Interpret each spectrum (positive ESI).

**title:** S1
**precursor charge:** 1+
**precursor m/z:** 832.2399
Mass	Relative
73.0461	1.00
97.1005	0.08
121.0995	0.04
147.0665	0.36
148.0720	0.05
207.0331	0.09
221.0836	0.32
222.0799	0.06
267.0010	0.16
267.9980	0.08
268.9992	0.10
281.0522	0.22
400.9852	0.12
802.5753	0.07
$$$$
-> Likely siloxane background ion. RT = 10.5 min

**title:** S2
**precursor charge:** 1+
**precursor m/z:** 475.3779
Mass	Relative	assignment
57.0692	0.90	C4H9+
71.0847	0.34	C5H11+
72.0892	0.51
85.1014	1.00	C6H13+
86.1050	0.10
149.0222	0.88
149.1310	0.29
150.0314	0.29	C8H6O3+•
151.0760	0.18	C9H11O2+
195.1246	0.08
296.3336	0.14
364.1748	0.14
$$$$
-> Likely formula C30H50O4 ([M+H]+, ion C30H51O4+). Class: Benzene and substituted derivatives. This scan alone may not settle the call. RT = 10.5 min.
Structure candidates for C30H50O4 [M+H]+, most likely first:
- bis(9-methyldecyl) benzene-1,2-dicarboxylate, CC(C)CCCCCCCCOC(=O)c1ccccc1C(=O)OCCCCCCCCC(C)C (0.12)
- Diundecyl phthalate, CCCCCCCCCCCOC(=O)c1ccccc1C(=O)OCCCCCCCCCCC (0.09)
- none of these (0.79)

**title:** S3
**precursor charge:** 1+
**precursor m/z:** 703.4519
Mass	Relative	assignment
101.0605	0.34	C5H9O2+
131.0695	0.43	C6H11O3+
147.1157	0.33
176.9953	0.60
177.0248	0.03
688.5967	0.16
703.4575	1.00	C42H64NaO7+ precursor
$$$$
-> Likely formula C42H64O7 ([M+Na]+, ion C42H64NaO7+). This scan alone may not settle the call. RT = 10.6 min.
Structure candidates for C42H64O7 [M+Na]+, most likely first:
- CCCCCCCCCCCCCCCCCC(=O)OCC(O)C1OC(c2ccc(C)c(C)c2)OC2COC(c3ccc(C)c(C)c3)OC21 (0.35)
- none of these (0.65)

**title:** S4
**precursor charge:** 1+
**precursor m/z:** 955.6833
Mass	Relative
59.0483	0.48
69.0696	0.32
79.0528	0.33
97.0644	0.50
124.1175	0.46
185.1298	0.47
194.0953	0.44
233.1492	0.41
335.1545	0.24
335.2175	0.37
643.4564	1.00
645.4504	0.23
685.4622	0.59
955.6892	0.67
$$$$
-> Small ions: 69.0696 C5H9+, 59.0483 C3H7O+. RT = 10.7 min

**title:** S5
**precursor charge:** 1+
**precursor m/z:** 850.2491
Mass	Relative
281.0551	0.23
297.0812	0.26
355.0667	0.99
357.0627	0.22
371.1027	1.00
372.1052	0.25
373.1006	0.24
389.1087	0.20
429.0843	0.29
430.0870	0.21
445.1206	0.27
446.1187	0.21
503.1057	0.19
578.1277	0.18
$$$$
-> Likely siloxane background ion. This scan alone may not settle the call. RT = 10.7 min

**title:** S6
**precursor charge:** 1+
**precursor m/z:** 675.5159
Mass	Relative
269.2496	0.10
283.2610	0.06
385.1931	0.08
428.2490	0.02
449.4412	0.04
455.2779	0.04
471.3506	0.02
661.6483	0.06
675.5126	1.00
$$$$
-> Ion formula probably C39H72NaO7+. This ion alone may not settle the call. RT = 10.8 min

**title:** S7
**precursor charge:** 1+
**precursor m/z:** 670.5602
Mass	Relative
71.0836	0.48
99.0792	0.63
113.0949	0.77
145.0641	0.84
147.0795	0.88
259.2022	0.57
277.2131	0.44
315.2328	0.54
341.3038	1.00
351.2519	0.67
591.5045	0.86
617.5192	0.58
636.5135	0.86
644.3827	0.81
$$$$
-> Ion formula probably C39H76NO7+. This scan alone may not settle the call. RT = 10.8 min

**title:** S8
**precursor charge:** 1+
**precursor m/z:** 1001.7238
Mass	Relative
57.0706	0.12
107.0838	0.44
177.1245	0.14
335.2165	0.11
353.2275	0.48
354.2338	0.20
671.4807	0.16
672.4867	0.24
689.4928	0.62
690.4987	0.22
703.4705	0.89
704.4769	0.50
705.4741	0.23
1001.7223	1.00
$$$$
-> The ion is C57H102NaO12+. This scan alone may not settle the call. RT = 10.9 min

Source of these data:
Organism or sample type: Tunicata
Instrument: 6545 Q-TOF LC/MS
Study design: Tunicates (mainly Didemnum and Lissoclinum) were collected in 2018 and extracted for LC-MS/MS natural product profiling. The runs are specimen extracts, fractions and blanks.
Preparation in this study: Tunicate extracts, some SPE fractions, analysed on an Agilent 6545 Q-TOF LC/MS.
Method: Agilent 6545 Q-TOF LC/MS
Material: tunicate
Data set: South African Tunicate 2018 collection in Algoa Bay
Keywords: tunicate, Didemnum, lissoclinum, Proteobacteria, Natural Product, South African
